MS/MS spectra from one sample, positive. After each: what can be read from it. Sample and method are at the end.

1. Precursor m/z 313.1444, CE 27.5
57.0708 = 92 = C4H9+
71.0863 = 73 = C5H11+
85.1019 = 41 = C6H13+
91.0549 = 1000 = C7H7+
95.0862 = 63 = C7H11+
149.0237 = 258 = C8H5O3+ (loss of C11H16O)
191.0713 = 42 = C11H11O3+ (loss of C8H10O)
209.0815 = 79 = C11H13O4+ (loss of C8H8)
Likely Benzyl butyl phthalate, CCCCOC(=O)c1ccccc1C(=O)OCc1ccccc1 or a close isomer (C19H20O4, [M+H]+). Likely class: Benzene and substituted derivatives. (p = 0.90) The spectrum may be mixed. RT = 13.7 min.
Ranked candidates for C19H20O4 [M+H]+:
Benzyl butyl phthalate, CCCCOC(=O)c1ccccc1C(=O)OCc1ccccc1 90%
other 10%

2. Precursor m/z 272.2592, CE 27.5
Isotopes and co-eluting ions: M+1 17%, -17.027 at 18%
57.0708 = 36 = C4H9+
58.0660 = 73 = C3H8N+
71.0863 = 22 = C5H11+
85.1018 = 16 = C6H13+ (loss of C10H21NO2)
90.0557 = 14 = C3H8NO2+ (loss of C13H26)
90.9773 = 46
95.0863 = 11 = C7H11+ (loss of C9H23NO2)
96.9650 = 20
104.0712 = 180 = C4H10NO2+ (loss of C12H24)
136.0066 = 9
195.1385 = 10
212.1648 = 9
254.2477 = 7 = C16H32NO+ (loss of H2O)
272.2590 = 1000 = C16H34NO2+ (precursor)
Likely 2-(Dodecyldimethylammonio)acetate, CCCCCCCCCCCC[N+](C)(C)CC(=O)[O-] or a close isomer (C16H33NO2, [M+H]+). (p = 0.72). RT = 13.7 min.
Ranked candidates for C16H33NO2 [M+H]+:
2-(Dodecyldimethylammonio)acetate, CCCCCCCCCCCC[N+](C)(C)CC(=O)[O-] 72%
other 28%

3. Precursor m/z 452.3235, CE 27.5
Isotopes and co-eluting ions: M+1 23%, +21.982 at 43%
57.0707 = 126 = C4H9+
89.0604 = 1000 = C4H9O2+
96.9632 = 103
101.0967 = 91 = C6H13O+
107.0710 = 163 = C4H11O3+
111.0445 = 88 = C6H7O2+
133.0863 = 503 = C6H13O3+
145.1226 = 527 = C8H17O2+
149.1176 = 218 = C7H17O3+
151.0969 = 41 = C6H15O4+
155.0706 = 687 = C8H11O3+
157.0863 = 154 = C8H13O3+
163.1332 = 756 = C8H19O3+
173.0813 = 120 = C8H13O4+
177.1125 = 65 = C8H17O4+
217.1078 = 129 = C10H17O5+
239.1492 = 176 = C10H23O6+
248.8826 = 50
255.1596 = 96
261.1338 = 104
317.1964 = 248
321.0345 = 43
Likely Bis[2-(2-butoxyethoxy)ethyl] hexandioate, CCCCOCCOCCOC(=O)CCCCC(=O)OCCOCCOCCCC (C22H42O8, [M+NH4]+). (p = 0.72). RT = 13.7 min.
Ranked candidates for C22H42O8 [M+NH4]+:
Bis[2-(2-butoxyethoxy)ethyl] hexandioate, CCCCOCCOCCOC(=O)CCCCC(=O)OCCOCCOCCCC 72%
other 28%

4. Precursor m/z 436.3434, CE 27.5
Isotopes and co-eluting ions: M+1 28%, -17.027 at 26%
57.0708 = 202 = C4H9+
71.0864 = 243 = C5H11+
89.0604 = 42
96.9224 = 99
96.9640 = 314
113.1329 = 45 = C8H17+
133.0863 = 72
149.0237 = 1000 = C8H5O3+
164.9210 = 296
167.0343 = 296 = C8H7O4+
191.0704 = 212 = C11H11O3+
209.0812 = 200 = C11H13O4+
232.9083 = 383
300.8956 = 45
[M+NH4]+ of C26H42O4; a weak lead is Diisononyl phthalate, CC(C)CCCCCCOC(=O)c1ccccc1C(=O)OCCCCCCC(C)C or something close to it. Likely class: Benzene and substituted derivatives. (p = 0.67). RT = 13.7 min.
Ranked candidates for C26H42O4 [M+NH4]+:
Diisononyl phthalate, CC(C)CCCCCCOC(=O)c1ccccc1C(=O)OCCCCCCC(C)C 27%
3-O-pentadecyl 1-O-propyl benzene-1,3-dicarboxylate, CCCCCCCCCCCCCCCOC(=O)c1cccc(C(=O)OCCC)c1 3%
Dinonyl phthalate, CCCCCCCCCOC(=O)c1ccccc1C(=O)OCCCCCCCCC 3%
Octyl decyl phthalate, CCCCCCCCCCOC(=O)c1ccccc1C(=O)OCCCCCCCC 3%
other 64%

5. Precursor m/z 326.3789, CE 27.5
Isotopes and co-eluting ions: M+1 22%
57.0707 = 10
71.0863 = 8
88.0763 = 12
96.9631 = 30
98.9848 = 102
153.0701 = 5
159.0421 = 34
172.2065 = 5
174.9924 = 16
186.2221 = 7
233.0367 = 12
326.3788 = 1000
Ion formula probably C22H48N+. RT = 13.7 min

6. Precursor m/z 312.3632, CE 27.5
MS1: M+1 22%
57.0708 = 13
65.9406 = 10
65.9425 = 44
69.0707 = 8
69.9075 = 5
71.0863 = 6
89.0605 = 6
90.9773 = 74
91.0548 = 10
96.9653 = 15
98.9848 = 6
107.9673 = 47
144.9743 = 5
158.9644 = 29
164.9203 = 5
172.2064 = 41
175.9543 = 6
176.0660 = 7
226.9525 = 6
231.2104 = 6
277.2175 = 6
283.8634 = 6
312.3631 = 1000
Low-mass fragments fit 172.2064 C11H26N+, 91.0548 C7H7+, 89.0605 C4H9O2+, 71.0863 C5H11+. Formula: undetermined. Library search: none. RT = 13.7 min

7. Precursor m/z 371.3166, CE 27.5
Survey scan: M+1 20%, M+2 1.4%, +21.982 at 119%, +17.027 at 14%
57.0708 = 327 = C4H9+
71.0864 = 397 = C5H11+
73.0476 = 65
89.0604 = 81
91.0580 = 194
96.9630 = 170
101.0603 = 581 = C5H9O2+
111.0446 = 334 = C6H7O2+
129.0551 = 1000 = C6H9O3+
133.0862 = 61
133.1047 = 101
147.0655 = 797 = C6H11O4+
164.9210 = 49
166.9163 = 42
171.1020 = 329 = C9H15O3+
189.1126 = 123 = C9H17O4+ (loss of C13H26)
231.1595 = 113 = C12H23O4+ (loss of C10H20)
268.2640 = 646
285.0107 = 142
329.0844 = 75
345.0677 = 50
[M+H]+ of C22H42O4; best candidate, uncertain: Di(2-ethylhexyl) adipate, CCCCC(CC)COC(=O)CCCCC(=O)OCC(CC)CCCC. Likely class: Fatty Acyls. (p = 0.67). RT = 13.7 min.
Ranked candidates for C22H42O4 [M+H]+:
Di(2-ethylhexyl) adipate, CCCCC(CC)COC(=O)CCCCC(=O)OCC(CC)CCCC 67%
Dioctyl adipate, CCCCCCCCOC(=O)CCCCC(=O)OCCCCCCCC 8%
other 25%

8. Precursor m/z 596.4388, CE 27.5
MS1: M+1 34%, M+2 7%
57.0708 = 62 = C4H9+
69.0707 = 99 = C5H9+
71.0864 = 44 = C5H11+
83.0862 = 140 = C6H11+
87.0810 = 47 = C5H11O+
89.0604 = 538 = C4H9O2+
93.0706 = 61 = C7H9+
95.0861 = 77 = C7H11+
96.9650 = 55
107.0709 = 74 = C4H11O3+
107.0861 = 200 = C8H11+
109.1017 = 104 = C8H13+
120.0036 = 48
121.1017 = 250 = C9H13+
133.0863 = 608 = C6H13O3+
135.1173 = 1000 = C10H15+
149.1177 = 84 = C7H17O3+
149.1331 = 107 = C11H17+
151.0968 = 56 = C6H15O4+
177.1127 = 116 = C8H17O4+
191.1799 = 189 = C14H23+
195.1232 = 86 = C8H19O5+
209.1905 = 49 = C14H25O+
239.1499 = 110 = C10H23O6+
281.2961 = 48
282.2794 = 79 = C18H36NO+
283.1755 = 79 = C12H27O7+
310.3122 = 84 = C20H40NO+
Ion formula probably C30H62NO10+. (p = 0.52). RT = 13.7 min

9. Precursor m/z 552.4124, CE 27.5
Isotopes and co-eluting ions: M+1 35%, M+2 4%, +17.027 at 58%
57.0708 = 160 = C4H9+
69.0707 = 105 = C5H9+
71.0863 = 130 = C5H11+
81.0706 = 67 = C6H9+
83.0863 = 244 = C6H11+
85.1018 = 60 = C6H13+
89.0604 = 512 = C4H9O2+
93.0706 = 71 = C7H9+
95.0862 = 239 = C7H11+
96.9632 = 130
107.0861 = 170 = C8H11+
109.1017 = 213 = C8H13+
121.1018 = 230 = C9H13+
133.0864 = 532 = C6H13O3+
135.1172 = 1000 = C10H15+
149.1179 = 82 = C7H17O3+
149.1330 = 107 = C11H17+
151.0970 = 64 = C6H15O4+
153.1279 = 72 = C10H17O+
177.1125 = 93 = C8H17O4+
191.1799 = 252 = C14H23+
195.1234 = 129 = C8H19O5+
222.8795 = 74
239.1496 = 170 = C10H23O6+
283.1758 = 105 = C12H27O7+
299.0620 = 81
355.0704 = 130
440.2072 = 96
Ion formula probably C28H58NO9+. (p = 0.64). RT = 13.7 min

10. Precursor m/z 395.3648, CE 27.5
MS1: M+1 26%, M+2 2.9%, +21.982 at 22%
83.0862 = 25 = C6H11+
89.0603 = 56
96.9630 = 56
109.1016 = 27 = C8H13+
133.0862 = 46
180.1751 = 26 = C12H22N+
197.2017 = 355 = C12H25N2+ (loss of C12H22O2)
377.3533 = 622 = C24H45N2O+ (loss of H2O)
395.3641 = 1000 = C24H47N2O2+ (precursor)
Ion formula probably C24H47N2O2+. (p = 0.78). RT = 13.7 min.
Ranked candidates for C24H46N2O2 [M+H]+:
1,14-diazacyclohexacosane-2,15-dione, O=C1CCCCCCCCCCCNC(=O)CCCCCCCCCCCN1 35%
other 65%

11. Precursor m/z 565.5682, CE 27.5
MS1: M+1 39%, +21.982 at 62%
281.2957 = 245 = C18H37N2+
282.2797 = 1000 = C18H36NO+
299.3062 = 203 = C18H39N2O+
309.3270 = 241 = C20H41N2+
310.3109 = 972 = C20H40NO+
327.3375 = 190 = C20H43N2O+
Likely N-[2-(hexadecanoylamino)ethyl]octadecanamide, CCCCCCCCCCCCCCCCCC(=O)NCCNC(=O)CCCCCCCCCCCCCCC or a close isomer (C36H72N2O2, [M+H]+). Likely class: Fatty Acyls. (p = 0.73). RT = 13.8 min.
Ranked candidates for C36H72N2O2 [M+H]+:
N-[2-(hexadecanoylamino)ethyl]octadecanamide, CCCCCCCCCCCCCCCCCC(=O)NCCNC(=O)CCCCCCCCCCCCCCC 73%
other 27%

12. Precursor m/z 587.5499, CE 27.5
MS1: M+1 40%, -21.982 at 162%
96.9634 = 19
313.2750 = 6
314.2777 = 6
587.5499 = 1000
The ion is C36H72N2NaO2+. Another ion of the same compound would help confirm this. RT = 13.8 min

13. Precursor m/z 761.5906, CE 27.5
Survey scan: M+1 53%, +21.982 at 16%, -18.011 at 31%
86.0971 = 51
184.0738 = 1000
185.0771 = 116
Probably PC 34:1, C42H82NO8P, as [M+H]+. What was isolated is the M+1 isotope of that ion. (p = 0.87). RT = 13.8 min

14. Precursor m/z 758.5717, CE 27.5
86.0972 = 54 = C5H12N+
91.0581 = 46
167.0558 = 47
184.0738 = 1000 = C5H15NO4P+
239.0954 = 47
299.0624 = 99
359.0290 = 59
Ion C42H81NO8P+, likely [M+H]+ of C42H80NO8P; structure open. Likely class: Glycerophospholipids. (p = 0.90) The spectrum may be mixed. RT = 13.8 min

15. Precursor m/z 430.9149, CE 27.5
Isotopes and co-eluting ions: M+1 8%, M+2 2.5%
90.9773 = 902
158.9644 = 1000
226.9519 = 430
Reads as salt cluster ion (C6H6O12Na7+). (p = 0.84). RT = 13.8 min

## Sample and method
Organism or sample type: Homo sapiens
Instrument: Thermo Q Exactive Orbitrap
Study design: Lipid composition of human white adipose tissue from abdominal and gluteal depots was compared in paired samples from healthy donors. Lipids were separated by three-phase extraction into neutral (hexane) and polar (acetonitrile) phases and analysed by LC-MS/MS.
Extract: acetonitrile phase (polar lipids)
Material: adipose tissue
Clinical group: healthy
Sample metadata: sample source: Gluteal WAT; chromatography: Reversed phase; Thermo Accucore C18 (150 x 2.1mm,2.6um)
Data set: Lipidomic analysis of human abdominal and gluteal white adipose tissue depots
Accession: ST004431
